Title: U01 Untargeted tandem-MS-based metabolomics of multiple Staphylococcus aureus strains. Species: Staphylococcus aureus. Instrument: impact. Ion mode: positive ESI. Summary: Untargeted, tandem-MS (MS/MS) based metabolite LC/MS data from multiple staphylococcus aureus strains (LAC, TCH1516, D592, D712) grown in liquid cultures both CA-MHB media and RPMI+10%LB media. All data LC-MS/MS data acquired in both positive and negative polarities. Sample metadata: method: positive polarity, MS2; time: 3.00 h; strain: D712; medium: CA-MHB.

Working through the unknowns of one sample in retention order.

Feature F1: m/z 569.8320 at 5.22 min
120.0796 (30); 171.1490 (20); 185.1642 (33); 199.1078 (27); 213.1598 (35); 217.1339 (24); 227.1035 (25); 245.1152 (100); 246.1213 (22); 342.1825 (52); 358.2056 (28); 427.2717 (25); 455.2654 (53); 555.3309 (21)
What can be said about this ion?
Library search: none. Formula: undetermined.

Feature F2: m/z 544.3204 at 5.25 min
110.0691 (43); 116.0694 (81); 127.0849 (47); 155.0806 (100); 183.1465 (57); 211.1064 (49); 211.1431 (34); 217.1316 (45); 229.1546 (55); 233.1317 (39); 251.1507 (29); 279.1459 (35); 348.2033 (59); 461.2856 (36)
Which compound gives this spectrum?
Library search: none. Formula: undetermined. By mass alone: 116.0694 C5H10NO2+.

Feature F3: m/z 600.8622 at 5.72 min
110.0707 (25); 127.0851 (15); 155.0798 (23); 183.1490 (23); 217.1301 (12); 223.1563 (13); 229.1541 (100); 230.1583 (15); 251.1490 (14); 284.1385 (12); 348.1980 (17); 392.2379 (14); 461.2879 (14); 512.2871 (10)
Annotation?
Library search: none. Formula: undetermined.

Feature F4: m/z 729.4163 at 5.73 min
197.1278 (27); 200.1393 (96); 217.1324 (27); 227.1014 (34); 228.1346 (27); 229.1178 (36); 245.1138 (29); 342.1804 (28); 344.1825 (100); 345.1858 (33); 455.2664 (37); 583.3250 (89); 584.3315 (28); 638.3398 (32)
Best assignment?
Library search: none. Formula: undetermined.

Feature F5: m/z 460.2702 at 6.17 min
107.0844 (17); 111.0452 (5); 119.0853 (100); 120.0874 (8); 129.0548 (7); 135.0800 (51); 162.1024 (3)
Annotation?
Composition C26H38NO6+; not identified further. A better scan would help confirm this. Confidence 0.95.

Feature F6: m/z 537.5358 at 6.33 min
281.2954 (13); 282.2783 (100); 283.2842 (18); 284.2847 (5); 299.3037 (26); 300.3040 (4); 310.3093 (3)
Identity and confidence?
Fragments: 299.3037 C18H39N2O+, 282.2783 C18H36NO+, 281.2954 C18H37N2+. Tentatively N-[2-(hexadecanoylamino)ethyl]hexadecanamide, CCCCCCCCCCCCCCCC(=O)NCCNC(=O)CCCCCCCCCCCCCCC or a related isomer (C34H68N2O2, [M+H]+). Confidence 0.67.
Ranked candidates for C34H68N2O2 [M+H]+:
  N-[2-(hexadecanoylamino)ethyl]hexadecanamide, CCCCCCCCCCCCCCCC(=O)NCCNC(=O)CCCCCCCCCCCCCCC: 0.67
  not listed: 0.33

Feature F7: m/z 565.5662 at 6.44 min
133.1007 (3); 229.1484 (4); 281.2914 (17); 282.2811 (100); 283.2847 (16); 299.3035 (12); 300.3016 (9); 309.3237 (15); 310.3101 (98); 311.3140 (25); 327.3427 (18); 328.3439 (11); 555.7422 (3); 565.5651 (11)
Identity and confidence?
Composition C36H73N2O2+; not identified further. A better scan would help confirm this.

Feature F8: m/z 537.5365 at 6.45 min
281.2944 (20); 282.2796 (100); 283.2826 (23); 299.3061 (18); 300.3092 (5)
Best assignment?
Fragments: 299.3061 C18H39N2O+, 282.2796 C18H36NO+, 281.2944 C18H37N2+. Tentatively N-[2-(hexadecanoylamino)ethyl]hexadecanamide, CCCCCCCCCCCCCCCC(=O)NCCNC(=O)CCCCCCCCCCCCCCC or a related isomer (C34H68N2O2, [M+H]+). Class: Fatty Acyls. Confidence 0.68.
Ranked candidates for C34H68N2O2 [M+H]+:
  N-[2-(hexadecanoylamino)ethyl]hexadecanamide, CCCCCCCCCCCCCCCC(=O)NCCNC(=O)CCCCCCCCCCCCCCC: 0.68
  not listed: 0.32

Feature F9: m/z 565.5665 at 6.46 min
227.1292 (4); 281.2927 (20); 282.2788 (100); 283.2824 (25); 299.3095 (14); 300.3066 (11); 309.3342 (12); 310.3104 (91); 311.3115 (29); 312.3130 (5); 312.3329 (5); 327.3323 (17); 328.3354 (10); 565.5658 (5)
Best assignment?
[M+H]+ of C36H72N2O2; probably N-[2-(hexadecanoylamino)ethyl]octadecanamide, CCCCCCCCCCCCCCCCCC(=O)NCCNC(=O)CCCCCCCCCCCCCCC or a near isomer. Class: Fatty Acyls. A better scan would help confirm this. Confidence 0.74.
Ranked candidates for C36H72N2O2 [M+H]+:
  N-[2-(hexadecanoylamino)ethyl]octadecanamide, CCCCCCCCCCCCCCCCCC(=O)NCCNC(=O)CCCCCCCCCCCCCCC: 0.74
  not listed: 0.26

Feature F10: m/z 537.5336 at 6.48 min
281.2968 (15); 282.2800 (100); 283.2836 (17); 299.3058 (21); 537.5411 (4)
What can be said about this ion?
Fragments: 299.3058 C18H39N2O+, 282.2800 C18H36NO+. Tentatively N-[2-(hexadecanoylamino)ethyl]hexadecanamide, CCCCCCCCCCCCCCCC(=O)NCCNC(=O)CCCCCCCCCCCCCCC or a related isomer (C34H68N2O2, [M+H]+). Confidence 0.68.
Ranked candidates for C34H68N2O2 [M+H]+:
  N-[2-(hexadecanoylamino)ethyl]hexadecanamide, CCCCCCCCCCCCCCCC(=O)NCCNC(=O)CCCCCCCCCCCCCCC: 0.68
  not listed: 0.32

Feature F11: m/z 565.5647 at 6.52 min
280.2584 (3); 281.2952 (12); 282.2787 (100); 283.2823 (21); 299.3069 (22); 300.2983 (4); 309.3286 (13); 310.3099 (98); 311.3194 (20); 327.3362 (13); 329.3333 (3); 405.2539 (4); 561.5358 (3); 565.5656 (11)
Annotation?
[M+H]+ of C36H72N2O2; probably N-[2-(hexadecanoylamino)ethyl]octadecanamide, CCCCCCCCCCCCCCCCCC(=O)NCCNC(=O)CCCCCCCCCCCCCCC or a near isomer. Confidence 0.72.
Ranked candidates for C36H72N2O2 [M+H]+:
  N-[2-(hexadecanoylamino)ethyl]octadecanamide, CCCCCCCCCCCCCCCCCC(=O)NCCNC(=O)CCCCCCCCCCCCCCC: 0.72
  not listed: 0.28

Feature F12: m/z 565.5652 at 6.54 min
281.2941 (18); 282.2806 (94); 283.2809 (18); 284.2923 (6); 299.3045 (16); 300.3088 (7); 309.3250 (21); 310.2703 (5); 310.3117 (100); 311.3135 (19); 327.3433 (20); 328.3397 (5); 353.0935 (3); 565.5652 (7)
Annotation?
[M+H]+ of C36H72N2O2; probably N-[2-(hexadecanoylamino)ethyl]octadecanamide, CCCCCCCCCCCCCCCCCC(=O)NCCNC(=O)CCCCCCCCCCCCCCC or a near isomer. Class: Fatty Acyls. A better scan would help confirm this. Confidence 0.74.
Ranked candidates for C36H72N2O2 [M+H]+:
  N-[2-(hexadecanoylamino)ethyl]octadecanamide, CCCCCCCCCCCCCCCCCC(=O)NCCNC(=O)CCCCCCCCCCCCCCC: 0.74
  not listed: 0.26

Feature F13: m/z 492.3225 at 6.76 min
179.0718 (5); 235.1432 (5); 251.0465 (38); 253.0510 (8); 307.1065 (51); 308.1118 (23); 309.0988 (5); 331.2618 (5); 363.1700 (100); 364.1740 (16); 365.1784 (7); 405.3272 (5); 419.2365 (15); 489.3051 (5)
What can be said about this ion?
Main product ions: 363.1700 C20H28O4P+, 307.1065 C16H20O4P+, 235.1432 C11H24O3P+. [M+NH4]+ of C28H43O4P; best candidate, uncertain: bis(2,4-ditert-butylphenyl) hydrogen phosphate, CC(C)(C)c1ccc(OP(=O)(O)Oc2ccc(C(C)(C)C)cc2C(C)(C)C)c(C(C)(C)C)c1. Class: Organic phosphoric acids and derivatives. Confidence 0.62.
Ranked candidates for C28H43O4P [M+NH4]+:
  bis(2,4-ditert-butylphenyl) hydrogen phosphate, CC(C)(C)c1ccc(OP(=O)(O)Oc2ccc(C(C)(C)C)cc2C(C)(C)C)c(C(C)(C)C)c1: 0.62
  bis(2,6-ditert-butylphenyl) hydrogen phosphate, CC(C)(C)c1cccc(C(C)(C)C)c1OP(=O)(O)Oc1c(C(C)(C)C)cccc1C(C)(C)C: 0.04
  bis(3,5-ditert-butylphenyl) hydrogen phosphate, CC(C)(C)c1cc(OP(=O)(O)Oc2cc(C(C)(C)C)cc(C(C)(C)C)c2)cc(C(C)(C)C)c1: 0.03
  not listed: 0.31

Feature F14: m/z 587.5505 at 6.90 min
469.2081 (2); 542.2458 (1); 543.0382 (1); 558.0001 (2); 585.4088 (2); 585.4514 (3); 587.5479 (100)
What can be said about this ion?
Composition C36H72N2NaO2+; not identified further. Another ion of the same compound would help confirm this.
